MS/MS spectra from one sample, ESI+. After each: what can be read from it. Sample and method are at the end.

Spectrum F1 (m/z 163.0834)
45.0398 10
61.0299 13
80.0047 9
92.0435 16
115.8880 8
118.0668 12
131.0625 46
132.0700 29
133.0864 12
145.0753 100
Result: Tentative composition C7H12N2NaO+. Another ion of the same compound would help confirm this. Retention time: 0.5 min.

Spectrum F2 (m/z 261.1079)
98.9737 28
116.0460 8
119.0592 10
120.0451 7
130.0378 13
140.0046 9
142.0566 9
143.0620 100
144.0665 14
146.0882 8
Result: Ranked ion formulas (unconfirmed): C10H17N2O6+, score 0.11. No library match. Retention time: 5.7 min.

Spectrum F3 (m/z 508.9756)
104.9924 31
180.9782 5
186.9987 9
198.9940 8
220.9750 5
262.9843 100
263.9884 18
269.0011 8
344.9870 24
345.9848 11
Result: Likely inorganic or metal-containing ion. Estimated probability 0.80. Retention time: 10.7 min.

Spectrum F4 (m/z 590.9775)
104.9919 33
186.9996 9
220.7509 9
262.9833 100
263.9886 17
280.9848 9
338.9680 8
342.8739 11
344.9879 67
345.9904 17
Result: Likely inorganic or metal-containing ion. A better scan would help confirm this. Estimated probability 0.76. Retention time: 10.7 min.

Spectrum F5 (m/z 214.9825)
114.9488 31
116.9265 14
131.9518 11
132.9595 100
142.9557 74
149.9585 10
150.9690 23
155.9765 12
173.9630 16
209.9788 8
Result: Likely inorganic or metal-containing ion. Estimated probability 0.80. Retention time: 10.9 min.

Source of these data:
Instrument: impact
Preparation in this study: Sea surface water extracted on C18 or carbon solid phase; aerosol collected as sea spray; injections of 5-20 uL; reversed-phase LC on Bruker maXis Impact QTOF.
Sample: material: sea spray aerosol; method: injection 5 uL; extract: aerosol headspace collection
Project: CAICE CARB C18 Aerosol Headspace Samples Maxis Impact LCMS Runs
